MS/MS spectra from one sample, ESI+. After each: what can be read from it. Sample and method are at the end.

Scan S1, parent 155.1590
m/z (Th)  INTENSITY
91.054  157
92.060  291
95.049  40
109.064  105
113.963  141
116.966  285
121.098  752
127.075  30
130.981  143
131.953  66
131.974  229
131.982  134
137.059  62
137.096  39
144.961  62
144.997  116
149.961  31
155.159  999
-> No confident match or formula. RT = 54 s

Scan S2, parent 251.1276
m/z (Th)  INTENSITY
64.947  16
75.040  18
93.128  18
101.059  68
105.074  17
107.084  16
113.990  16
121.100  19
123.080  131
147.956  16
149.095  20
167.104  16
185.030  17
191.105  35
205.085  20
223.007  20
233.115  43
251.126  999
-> Tentative composition C14H19O4+. RT = 80 s.
Peak formulas, by exact mass: 251.126 C14H19O4+ precursor | 233.115 C14H17O3+ (loss of H2O) | 205.085 C12H13O3+ (loss of C2H6O) | 191.105 C12H15O2+ (loss of C2H4O2) | 149.095 C10H13O+ | 123.080 C8H11O+ | 121.100 C9H13+ | 101.059 C5H9O2+

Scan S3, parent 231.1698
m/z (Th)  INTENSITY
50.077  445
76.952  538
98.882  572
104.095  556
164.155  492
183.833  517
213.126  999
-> Tentative composition C11H23N2O3+. This ion alone may not settle the call. RT = 141 s

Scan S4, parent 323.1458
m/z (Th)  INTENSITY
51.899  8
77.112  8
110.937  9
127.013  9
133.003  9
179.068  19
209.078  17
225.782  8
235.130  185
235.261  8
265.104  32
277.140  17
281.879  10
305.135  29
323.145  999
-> C15H24NaO6+; most likely C15H24O6 as [M+Na]+. No structure assigned. RT = 214 s.
Peak formulas, by exact mass: 323.145 C15H24NaO6+ precursor | 305.135 C15H22NaO5+ (loss of H2O) | 277.140 C14H22NaO4+ (loss of CH2O2) | 265.104 C12H18NaO5+ (loss of C3H6O) | 235.130 C12H20NaO3+ (loss of C3H4O3) | 209.078 C9H14NaO4+ | 179.068 C8H12NaO3+

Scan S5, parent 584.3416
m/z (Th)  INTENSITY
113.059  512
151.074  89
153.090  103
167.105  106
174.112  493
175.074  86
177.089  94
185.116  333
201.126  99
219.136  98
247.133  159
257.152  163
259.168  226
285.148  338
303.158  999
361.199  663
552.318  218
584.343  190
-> Fragments with one fitting formula: 174.112 C8H16NO3+, 113.059 C6H9O2+. RT = 391 s

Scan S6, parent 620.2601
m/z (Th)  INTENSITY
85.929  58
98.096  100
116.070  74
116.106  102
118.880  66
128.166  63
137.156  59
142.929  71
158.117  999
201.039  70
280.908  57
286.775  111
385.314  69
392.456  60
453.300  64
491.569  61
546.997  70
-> Fragments with one fitting formula: 158.117 C8H16NO2+, 116.106 C6H14NO+, 116.070 C5H10NO2+, 98.096 C6H12N+. Tentative formulas, best first: C36H39NNaO7+ (46% of fragment height). RT = 404 s

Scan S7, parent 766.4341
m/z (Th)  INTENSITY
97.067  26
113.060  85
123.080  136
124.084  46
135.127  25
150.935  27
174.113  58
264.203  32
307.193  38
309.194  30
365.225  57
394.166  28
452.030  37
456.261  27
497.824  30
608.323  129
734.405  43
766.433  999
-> C38H65NNaO13+; most likely C38H65NO13 as [M+Na]+. No structure assigned. This ion alone may not settle the call. RT = 411 s.
Peak formulas, by exact mass: 766.433 C38H65NNaO13+ precursor | 734.405 C37H61NNaO12+ (loss of CH4O) | 394.166 C14H29NNaO10+ | 365.225 C28H29+ | 123.080 C8H11O+ | 113.060 C6H9O2+

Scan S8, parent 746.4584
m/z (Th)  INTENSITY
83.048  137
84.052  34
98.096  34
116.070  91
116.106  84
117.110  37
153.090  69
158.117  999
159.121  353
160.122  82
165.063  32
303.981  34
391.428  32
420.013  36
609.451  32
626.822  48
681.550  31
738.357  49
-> Fragments with one fitting formula: 158.117 C8H16NO2+, 153.090 C9H13O2+, 116.106 C6H14NO+, 116.070 C5H10NO2+, 83.048 C5H7O+. RT = 412 s

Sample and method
Acquired on: LTQ Orbitrap Elite
Sample metadata: run type: standard; material: sea spray aerosol on filter
Project: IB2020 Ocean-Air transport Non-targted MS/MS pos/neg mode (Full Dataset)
